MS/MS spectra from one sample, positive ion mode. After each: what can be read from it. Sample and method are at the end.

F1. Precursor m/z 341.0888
177.0480; 10000 <C9H9N2S+ (loss of C8H8N2S)>
341.0876; 3599 <C17H17N4S2+ precursor>
133.0759; 2683 <C8H9N2+>
165.0484; 657 <C8H9N2S+ (loss of C9H8N2S)>
178.0516; 340
Interpretation: C17H17N4S2+; most likely C17H16N4S2 as [M+H]+. No structure assigned. Class: Benzimidazoles.
Structure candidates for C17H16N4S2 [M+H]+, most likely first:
  Cc1ccc2nc(SCSc3nc4ccc(C)cc4[nH]3)[nH]c2c1 (in silico) (0.14)
  Cn1c(SCSc2nc3ccccc3n2C)nc2ccccc21 (0.08)
  something else (0.78)

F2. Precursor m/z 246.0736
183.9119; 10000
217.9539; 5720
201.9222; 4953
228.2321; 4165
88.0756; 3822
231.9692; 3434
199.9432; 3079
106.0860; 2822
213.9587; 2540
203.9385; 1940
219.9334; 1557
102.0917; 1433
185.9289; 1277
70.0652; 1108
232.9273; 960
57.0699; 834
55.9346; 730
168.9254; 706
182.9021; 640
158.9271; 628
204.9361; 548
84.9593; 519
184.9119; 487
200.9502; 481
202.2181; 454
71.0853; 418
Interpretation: Small ions: 106.0860 C4H12NO2+, 102.0917 C5H12NO+, 88.0756 C4H10NO+, 70.0652 C4H8N+, 57.0699 C4H9+. No formula scored well. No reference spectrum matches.

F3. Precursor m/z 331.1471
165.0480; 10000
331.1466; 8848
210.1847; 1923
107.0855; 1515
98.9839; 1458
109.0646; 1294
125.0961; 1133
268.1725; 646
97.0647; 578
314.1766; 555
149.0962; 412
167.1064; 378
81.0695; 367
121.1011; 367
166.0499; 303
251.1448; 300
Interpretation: Small ions: 125.0961 C8H13O+, 109.0646 C7H9O+, 107.0855 C8H11+, 97.0647 C6H9O+. Ranked ion formulas (unconfirmed): C18H23N2O2S+ (score 0.17, explains 64%). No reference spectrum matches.

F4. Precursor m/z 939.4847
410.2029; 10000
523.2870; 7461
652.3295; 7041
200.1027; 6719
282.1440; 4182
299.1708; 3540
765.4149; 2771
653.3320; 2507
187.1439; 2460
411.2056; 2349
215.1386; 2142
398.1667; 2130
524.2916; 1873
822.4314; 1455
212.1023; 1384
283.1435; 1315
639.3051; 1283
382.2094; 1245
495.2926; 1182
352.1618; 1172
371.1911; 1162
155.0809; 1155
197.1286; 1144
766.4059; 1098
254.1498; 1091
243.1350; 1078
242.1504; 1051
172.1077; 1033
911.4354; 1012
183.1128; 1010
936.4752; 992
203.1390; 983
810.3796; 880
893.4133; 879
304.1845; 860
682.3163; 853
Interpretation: Small ions: 172.1077 C7H14N3O2+, 155.0809 C7H11N2O2+. No formula scored well. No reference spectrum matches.

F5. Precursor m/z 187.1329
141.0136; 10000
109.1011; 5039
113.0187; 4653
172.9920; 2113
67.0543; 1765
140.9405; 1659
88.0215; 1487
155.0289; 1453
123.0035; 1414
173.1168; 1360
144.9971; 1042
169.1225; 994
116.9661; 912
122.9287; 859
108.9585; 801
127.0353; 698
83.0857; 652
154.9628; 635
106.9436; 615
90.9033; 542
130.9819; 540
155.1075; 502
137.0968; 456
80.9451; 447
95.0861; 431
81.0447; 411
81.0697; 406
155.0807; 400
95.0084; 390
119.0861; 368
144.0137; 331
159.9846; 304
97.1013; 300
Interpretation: C10H19O3+; most likely C10H18O3 as [M+H]+. No structure assigned. Much of the strong signal is not assigned to this ion.

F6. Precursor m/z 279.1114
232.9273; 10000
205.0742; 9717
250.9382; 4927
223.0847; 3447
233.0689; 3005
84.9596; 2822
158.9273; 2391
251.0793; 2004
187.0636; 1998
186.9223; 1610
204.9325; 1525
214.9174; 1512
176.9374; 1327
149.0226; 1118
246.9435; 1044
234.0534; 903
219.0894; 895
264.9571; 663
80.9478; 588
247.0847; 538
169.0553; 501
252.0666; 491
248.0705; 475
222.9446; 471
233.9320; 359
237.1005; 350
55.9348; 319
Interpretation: Mass differences fit C2H4 to 251.0793, C2H6O to 233.0689. No formula scored well. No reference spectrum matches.

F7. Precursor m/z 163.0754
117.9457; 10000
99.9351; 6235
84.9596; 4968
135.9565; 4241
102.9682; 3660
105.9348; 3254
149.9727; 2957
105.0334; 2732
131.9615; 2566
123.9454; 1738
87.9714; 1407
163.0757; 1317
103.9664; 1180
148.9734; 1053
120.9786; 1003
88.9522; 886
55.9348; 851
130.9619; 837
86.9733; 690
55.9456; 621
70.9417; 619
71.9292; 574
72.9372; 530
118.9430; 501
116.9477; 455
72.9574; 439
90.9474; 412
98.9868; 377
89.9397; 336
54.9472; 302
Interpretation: Reads as inorganic or metal-containing ion.

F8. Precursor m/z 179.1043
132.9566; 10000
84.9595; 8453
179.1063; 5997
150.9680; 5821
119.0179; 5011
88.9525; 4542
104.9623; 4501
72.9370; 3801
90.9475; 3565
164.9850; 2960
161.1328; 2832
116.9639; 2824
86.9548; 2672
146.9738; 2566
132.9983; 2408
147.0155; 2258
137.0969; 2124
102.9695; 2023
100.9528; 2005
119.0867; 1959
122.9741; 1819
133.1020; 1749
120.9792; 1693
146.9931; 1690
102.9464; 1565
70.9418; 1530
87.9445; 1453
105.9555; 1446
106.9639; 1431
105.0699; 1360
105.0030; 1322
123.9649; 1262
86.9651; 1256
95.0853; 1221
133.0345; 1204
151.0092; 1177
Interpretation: Small ions: 105.0699 C8H9+, 95.0853 C7H11+. No formula scored well. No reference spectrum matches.

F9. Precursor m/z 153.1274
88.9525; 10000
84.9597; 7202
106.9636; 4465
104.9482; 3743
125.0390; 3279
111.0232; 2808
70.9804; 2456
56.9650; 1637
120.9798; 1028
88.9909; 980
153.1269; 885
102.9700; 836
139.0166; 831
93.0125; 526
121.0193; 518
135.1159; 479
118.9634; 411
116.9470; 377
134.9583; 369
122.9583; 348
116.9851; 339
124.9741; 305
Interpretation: Ion formula C10H17O+; adduct and structure open. Possibly formed in the source. Much of the strong signal is not assigned to this ion.

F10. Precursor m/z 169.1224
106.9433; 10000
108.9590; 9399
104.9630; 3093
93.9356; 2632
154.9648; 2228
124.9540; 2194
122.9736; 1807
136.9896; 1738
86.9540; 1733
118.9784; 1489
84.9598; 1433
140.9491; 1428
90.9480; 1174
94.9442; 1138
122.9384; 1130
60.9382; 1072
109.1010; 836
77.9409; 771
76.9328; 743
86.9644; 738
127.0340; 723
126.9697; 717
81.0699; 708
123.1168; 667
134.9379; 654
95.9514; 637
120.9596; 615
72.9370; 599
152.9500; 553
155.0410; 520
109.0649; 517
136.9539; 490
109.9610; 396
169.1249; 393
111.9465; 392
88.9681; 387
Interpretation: C10H17O2+; most likely C10H16O2 as [M+H]+. No structure assigned. Much of the strong signal is not assigned to this ion.

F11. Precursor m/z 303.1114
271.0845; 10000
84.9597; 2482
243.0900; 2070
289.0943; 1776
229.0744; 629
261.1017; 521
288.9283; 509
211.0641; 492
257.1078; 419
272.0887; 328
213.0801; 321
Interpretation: Probably not a sample metabolite as such: calcium adduct ion, CaC12H23O6+.

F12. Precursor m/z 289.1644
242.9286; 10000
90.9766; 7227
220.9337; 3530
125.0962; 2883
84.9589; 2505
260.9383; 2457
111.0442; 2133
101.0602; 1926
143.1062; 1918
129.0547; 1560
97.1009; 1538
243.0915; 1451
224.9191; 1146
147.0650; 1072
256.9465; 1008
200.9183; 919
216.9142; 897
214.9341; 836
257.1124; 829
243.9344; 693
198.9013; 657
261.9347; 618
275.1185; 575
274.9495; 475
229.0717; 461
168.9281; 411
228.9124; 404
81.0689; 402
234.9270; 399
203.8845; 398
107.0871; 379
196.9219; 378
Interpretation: Best ion formula, uncertain: C14H25O6+. The call may need more than this one scan. Much of the strong signal is not assigned to this ion.

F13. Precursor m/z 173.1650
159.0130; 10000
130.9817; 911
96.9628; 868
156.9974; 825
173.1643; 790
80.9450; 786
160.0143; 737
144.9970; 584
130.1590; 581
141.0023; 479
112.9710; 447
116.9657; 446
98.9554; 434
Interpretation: Best ion formula, uncertain: C9H21N2O+. Much of the strong signal is not assigned to this ion.

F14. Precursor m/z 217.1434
203.0158; 10000
135.1164; 8855 <C10H15+ (loss of CH6O4)>
153.1275; 7389 <C10H17O+ (loss of CH2O2 + H2O)>
202.9624; 4938
217.1440; 4535 <C11H21O4+ precursor>
185.0068; 3066
69.0698; 2959 <C5H9+ (loss of C6H12O4)>
97.0647; 2243 <C6H9O+ (loss of C5H12O3)>
186.9693; 2230
125.0954; 1921 <C8H13O+ (loss of C3H8O3)>
189.0027; 1890
111.0430; 1829 <C6H7O2+ (loss of C5H14O2)>
107.0846; 1734 <C8H11+ (loss of C3H10O4)>
203.1266; 1720 <C10H19O4+ (loss of CH2)>
95.0846; 1678 <C7H11+ (loss of C4H10O4)>
171.1158; 1611
157.0991; 1518
93.0691; 1389 <C7H9+ (loss of C4H12O4)>
81.0696; 1261 <C6H9+ (loss of C5H12O4)>
97.1003; 1194 <C7H13+ (loss of C4H8O4)>
160.9169; 1170
83.0852; 1134 <C6H11+ (loss of C5H10O4)>
181.1204; 1125
80.9474; 1044
111.0800; 1025 <C7H11O+ (loss of C4H10O3)>
84.9591; 1001
173.0058; 981
163.1108; 964 <C11H15O+ (loss of 3 H2O)>
121.1002; 923 <C9H13+ (loss of C2H8O4)>
189.1263; 909
152.9462; 905
145.1000; 904
199.1075; 857
174.9299; 849
130.0316; 755
111.1163; 745 <C8H15+ (loss of C3H6O4)>
Interpretation: Ion formula C11H21O4+; adduct and structure open.

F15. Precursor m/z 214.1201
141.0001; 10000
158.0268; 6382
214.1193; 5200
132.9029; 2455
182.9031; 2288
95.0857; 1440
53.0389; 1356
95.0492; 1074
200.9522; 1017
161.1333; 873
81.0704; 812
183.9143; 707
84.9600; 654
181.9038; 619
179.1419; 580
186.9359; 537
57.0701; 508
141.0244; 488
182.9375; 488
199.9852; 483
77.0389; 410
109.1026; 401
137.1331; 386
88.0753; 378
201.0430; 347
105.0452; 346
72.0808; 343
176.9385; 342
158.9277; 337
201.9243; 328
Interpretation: Small ions: 95.0857 C7H11+, 95.0492 C6H7O+, 57.0701 C4H9+, 53.0389 C4H5+. No formula scored well. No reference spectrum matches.

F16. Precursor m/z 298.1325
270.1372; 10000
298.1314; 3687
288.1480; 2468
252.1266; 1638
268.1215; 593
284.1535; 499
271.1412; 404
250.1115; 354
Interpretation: Reads as metal adduct ion.
